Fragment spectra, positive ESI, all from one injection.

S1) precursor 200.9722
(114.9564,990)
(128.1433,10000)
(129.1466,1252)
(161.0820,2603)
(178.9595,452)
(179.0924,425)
Reads as inorganic or metal-containing ion. A better scan would help confirm this. Retention time: 8.2 min.

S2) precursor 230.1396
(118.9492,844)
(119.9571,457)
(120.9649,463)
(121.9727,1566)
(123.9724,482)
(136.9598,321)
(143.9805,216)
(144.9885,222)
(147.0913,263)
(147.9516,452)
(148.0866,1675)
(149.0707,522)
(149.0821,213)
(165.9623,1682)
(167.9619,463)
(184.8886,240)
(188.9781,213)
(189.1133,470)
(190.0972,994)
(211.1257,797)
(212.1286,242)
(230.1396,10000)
Composition C12H16N5+; not identified further. A better scan would help confirm this. Retention time: 8.2 min.

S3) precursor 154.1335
(69.0454,1568) <C3H5N2+ loss of C5H11N>
(70.0657,2339) <C4H8N+ loss of C4H8N2>
(72.0814,3196) <C4H10N+ loss of C4H6N2>
(85.0765,1672) <C4H9N2+ loss of C4H7N>
(89.0024,1937)
(90.0011,1415)
(95.0606,1716) <C5H7N2+ loss of C3H9N>
(97.0763,2329) <C5H9N2+ loss of C3H7N>
(98.0716,2015) <C4H8N3+ loss of C4H8>
(101.0118,1932)
(109.0763,2415) <C6H9N2+ loss of C2H7N>
(110.0714,7319) <C5H8N3+ loss of C3H8>
(111.0919,4929) <C6H11N2+ loss of C2H5N>
(112.0871,10000) <C5H10N3+ loss of C3H6>
(113.0710,1185)
(113.1074,1955) <C6H13N2+ loss of C2H3N>
(114.1027,4639) <C5H12N3+ loss of C3H4>
(117.9596,1187)
(119.9572,1168)
(136.0869,2231)
(138.1025,1821) <C7H12N3+ loss of CH4>
(154.1340,1491) <C8H16N3+ precursor>
Ion C8H16N3+, likely [M+H]+ of C8H15N3; structure open. Retention time: 8.2 min.

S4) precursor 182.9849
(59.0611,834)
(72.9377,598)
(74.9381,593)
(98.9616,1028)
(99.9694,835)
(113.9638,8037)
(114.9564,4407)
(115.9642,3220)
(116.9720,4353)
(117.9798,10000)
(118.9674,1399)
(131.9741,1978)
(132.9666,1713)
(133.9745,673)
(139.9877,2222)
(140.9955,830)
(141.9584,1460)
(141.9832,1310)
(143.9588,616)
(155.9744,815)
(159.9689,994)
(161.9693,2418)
Reads as inorganic or metal-containing ion. Retention time: 8.3 min.

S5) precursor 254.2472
(55.0550,1491) <C4H7+ loss of C12H25NO>
(57.0706,1296) <C4H9+ loss of C12H23NO>
(60.0451,2518) <C2H6NO+ loss of C14H26>
(69.0705,3333) <C5H9+ loss of C11H23NO>
(71.0862,582) <C5H11+ loss of C11H21NO>
(72.0814,308) <C4H10N+ loss of C12H22O>
(82.0657,742) <C5H8N+ loss of C11H24O>
(83.0860,2771) <C6H11+ loss of C10H21NO>
(85.1016,686) <C6H13+ loss of C10H19NO>
(97.1014,1584) <C7H13+ loss of C9H19NO>
(107.0606,454)
(111.1169,1151) <C8H15+ loss of C8H17NO>
(125.1326,651) <C9H17+ loss of C7H15NO>
(148.0869,380)
(172.0868,734)
(185.8886,317)
(195.2109,283) <C14H27+ loss of C2H5NO>
(212.2370,3097) <C14H30N+ loss of C2H2O>
(213.1128,502)
(213.2406,567)
(214.1081,291)
(254.2474,10000) <C16H32NO+ precursor>
Ion C16H32NO+, likely [M+H]+ of C16H31NO; structure open. Retention time: 8.3 min.

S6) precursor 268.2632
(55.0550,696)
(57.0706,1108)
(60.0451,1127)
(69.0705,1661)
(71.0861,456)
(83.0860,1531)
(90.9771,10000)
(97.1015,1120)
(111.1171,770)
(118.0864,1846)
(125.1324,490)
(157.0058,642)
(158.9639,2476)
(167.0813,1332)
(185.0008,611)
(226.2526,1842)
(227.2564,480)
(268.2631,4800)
Composition C17H34NO+; not identified further. A better scan would help confirm this. Much of the strong signal is not assigned to this ion. Retention time: 8.3 min.

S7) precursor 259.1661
(56.0502,479) <C3H6N+>
(59.0611,692) <C2H7N2+>
(85.0764,1594) <C4H9N2+ loss of C9H10N4>
(97.0763,450) <C5H9N2+ loss of C8H10N4>
(109.0762,533) <C6H9N2+ loss of C7H10N4>
(110.0715,1541) <C5H8N3+ loss of C8H11N3>
(111.0917,467) <C6H11N2+ loss of C7H8N4>
(112.0870,749) <C5H10N3+ loss of C8H9N3>
(124.0869,8960) <C6H10N3+ loss of C7H9N3>
(134.0712,412) <C7H8N3+ loss of C6H11N3>
(136.0868,510) <C7H10N3+ loss of C6H9N3>
(138.1024,10000) <C7H12N3+ loss of C6H7N3>
(148.0866,564) <C8H10N3+ loss of C5H9N3>
(150.1023,509) <C8H12N3+ loss of C5H7N3>
(151.0976,1742) <C7H11N4+ loss of C6H8N2>
(176.0932,471) <C8H10N5+ loss of C5H9N>
(177.1133,835)
(190.0035,460)
(201.1129,558)
(218.1034,431)
(259.1661,1028) <C13H19N6+ precursor>
Best ion formula, uncertain: C13H19N6+. Retention time: 8.3 min.

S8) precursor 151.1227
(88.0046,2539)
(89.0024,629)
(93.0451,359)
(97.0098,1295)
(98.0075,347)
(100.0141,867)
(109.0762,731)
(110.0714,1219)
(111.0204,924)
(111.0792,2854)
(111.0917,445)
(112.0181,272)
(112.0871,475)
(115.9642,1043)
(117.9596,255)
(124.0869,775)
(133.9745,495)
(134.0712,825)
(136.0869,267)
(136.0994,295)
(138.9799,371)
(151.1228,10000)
Best ion formula, uncertain: C9H15N2+. The call may need more than this one scan. Retention time: 8.3 min.

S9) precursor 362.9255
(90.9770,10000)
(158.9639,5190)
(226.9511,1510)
Reads as salt cluster ion (C5H5O10Na6+). Retention time: 8.3 min.

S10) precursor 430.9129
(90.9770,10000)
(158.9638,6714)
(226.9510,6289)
Reads as salt cluster ion (C6H6O12Na7+). Retention time: 8.3 min.

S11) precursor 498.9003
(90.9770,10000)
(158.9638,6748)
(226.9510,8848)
Reads as salt cluster ion (C7H3O10F6Na6+). Retention time: 8.3 min.

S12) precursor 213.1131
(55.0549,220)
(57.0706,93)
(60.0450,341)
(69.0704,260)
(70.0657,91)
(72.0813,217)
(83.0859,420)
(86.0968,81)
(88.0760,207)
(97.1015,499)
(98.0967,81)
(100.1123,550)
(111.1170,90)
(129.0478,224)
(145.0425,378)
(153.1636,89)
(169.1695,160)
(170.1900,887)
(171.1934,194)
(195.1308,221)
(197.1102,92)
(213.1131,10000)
Best ion formula, uncertain: C12H13N4+. This ion alone may not settle the call. Retention time: 8.3 min.

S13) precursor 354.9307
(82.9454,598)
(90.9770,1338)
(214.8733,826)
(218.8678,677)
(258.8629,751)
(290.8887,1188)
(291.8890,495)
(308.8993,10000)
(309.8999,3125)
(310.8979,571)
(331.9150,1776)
Reads as inorganic or metal-containing ion. Retention time: 8.3 min.

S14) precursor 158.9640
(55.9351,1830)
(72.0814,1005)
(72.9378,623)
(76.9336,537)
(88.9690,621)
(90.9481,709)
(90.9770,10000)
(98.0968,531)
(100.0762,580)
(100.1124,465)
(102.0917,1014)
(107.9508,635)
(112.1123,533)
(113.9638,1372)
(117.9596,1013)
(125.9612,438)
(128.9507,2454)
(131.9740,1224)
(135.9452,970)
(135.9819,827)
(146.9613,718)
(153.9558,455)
Reads as inorganic or metal-containing ion. Retention time: 8.3 min.

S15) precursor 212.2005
(55.0549,1953) <C4H7+ loss of C9H19NO>
(60.0450,2878) <C2H6NO+ loss of C11H20>
(64.0164,1650)
(69.0705,2646) <C5H9+ loss of C8H17NO>
(72.0813,836) <C4H10N+ loss of C9H16O>
(83.0860,4739) <C6H11+ loss of C7H15NO>
(88.0761,2515) <C4H10NO+ loss of C9H16>
(97.1015,6362) <C7H13+ loss of C6H13NO>
(100.1123,2539) <C6H14N+ loss of C7H12O>
(111.1170,1202) <C8H15+ loss of C5H11NO>
(121.9566,806)
(125.9640,754)
(130.9327,1006)
(131.9297,2720)
(148.9430,695)
(149.9401,3230)
(153.1636,1186) <C11H21+ loss of C2H5NO>
(170.1900,8257) <C11H24N+ loss of C2H2O>
(171.1935,843)
(172.9773,1598)
(190.9879,1375)
(212.2005,10000) <C13H26NO+ precursor>
Ion C13H26NO+, likely [M+H]+ of C13H25NO; structure open. Retention time: 8.3 min.
Possible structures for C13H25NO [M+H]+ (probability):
  N-[(E)-undec-2-enyl]acetamide, CCCCCCCCC=CCNC(C)=O, p=0.17
  none of these, p=0.83

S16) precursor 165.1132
(59.0611,1343) <C2H7N2+ loss of C6H6N2>
(83.0608,2612) <C4H7N2+ loss of C4H6N2>
(84.9461,1151)
(84.9601,6514)
(102.9565,820)
(102.9705,1290)
(107.0605,1375) <C6H7N2+ loss of C2H6N2>
(115.9641,1450)
(116.9720,804)
(120.9808,402)
(124.0869,10000) <C6H10N3+ loss of C2H3N>
(125.0709,1274)
(125.9721,1555)
(148.0867,2317) <C8H10N3+ loss of NH3>
(165.1132,2556) <C8H13N4+ precursor>
Best ion formula, uncertain: C8H13N4+. Retention time: 8.3 min.

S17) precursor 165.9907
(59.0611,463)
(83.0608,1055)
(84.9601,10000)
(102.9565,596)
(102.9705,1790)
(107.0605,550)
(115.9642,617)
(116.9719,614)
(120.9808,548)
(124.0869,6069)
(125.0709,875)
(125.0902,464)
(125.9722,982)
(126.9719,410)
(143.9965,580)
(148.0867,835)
Reads as inorganic or metal-containing ion. A better scan would help confirm this. Retention time: 8.3 min.

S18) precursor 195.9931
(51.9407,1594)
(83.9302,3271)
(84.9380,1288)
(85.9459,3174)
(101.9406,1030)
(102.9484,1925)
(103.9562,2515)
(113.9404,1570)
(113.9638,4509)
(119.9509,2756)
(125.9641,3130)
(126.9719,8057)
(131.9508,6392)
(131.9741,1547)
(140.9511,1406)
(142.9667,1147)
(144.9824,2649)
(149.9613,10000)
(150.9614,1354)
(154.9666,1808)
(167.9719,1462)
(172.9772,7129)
Reads as inorganic or metal-containing ion. Retention time: 8.4 min.

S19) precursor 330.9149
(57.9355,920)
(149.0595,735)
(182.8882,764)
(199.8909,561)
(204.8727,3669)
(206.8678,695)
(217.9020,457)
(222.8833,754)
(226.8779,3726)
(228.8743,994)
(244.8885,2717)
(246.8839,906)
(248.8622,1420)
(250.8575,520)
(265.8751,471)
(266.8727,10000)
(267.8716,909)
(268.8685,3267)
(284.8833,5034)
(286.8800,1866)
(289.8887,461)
Reads as inorganic or metal-containing ion. Retention time: 8.4 min.

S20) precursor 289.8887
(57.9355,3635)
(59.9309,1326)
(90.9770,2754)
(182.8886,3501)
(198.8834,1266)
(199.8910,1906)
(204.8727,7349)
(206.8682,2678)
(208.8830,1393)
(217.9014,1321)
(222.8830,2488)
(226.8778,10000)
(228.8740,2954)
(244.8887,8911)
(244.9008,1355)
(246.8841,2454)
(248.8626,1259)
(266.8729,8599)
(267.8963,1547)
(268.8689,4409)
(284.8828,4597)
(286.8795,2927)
Reads as inorganic or metal-containing ion. Retention time: 8.4 min.

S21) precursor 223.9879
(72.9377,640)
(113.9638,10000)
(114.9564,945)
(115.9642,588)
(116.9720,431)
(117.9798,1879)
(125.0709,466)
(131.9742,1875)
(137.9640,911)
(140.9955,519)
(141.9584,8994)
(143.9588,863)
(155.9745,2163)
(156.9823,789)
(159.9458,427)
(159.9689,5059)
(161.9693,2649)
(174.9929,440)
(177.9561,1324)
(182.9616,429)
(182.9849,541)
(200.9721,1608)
Reads as inorganic or metal-containing ion. Retention time: 8.4 min.

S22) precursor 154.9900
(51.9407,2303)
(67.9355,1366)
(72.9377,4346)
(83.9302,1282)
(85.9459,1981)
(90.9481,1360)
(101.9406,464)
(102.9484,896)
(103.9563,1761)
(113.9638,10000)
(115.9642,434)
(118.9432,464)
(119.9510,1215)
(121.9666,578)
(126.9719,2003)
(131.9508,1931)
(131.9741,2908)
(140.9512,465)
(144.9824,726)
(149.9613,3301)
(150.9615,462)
Reads as inorganic or metal-containing ion. Retention time: 8.4 min.

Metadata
Acquired on: Q Exactive
Study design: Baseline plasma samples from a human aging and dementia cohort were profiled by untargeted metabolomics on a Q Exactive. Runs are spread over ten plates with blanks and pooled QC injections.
This injection: run type: blank
Dataset: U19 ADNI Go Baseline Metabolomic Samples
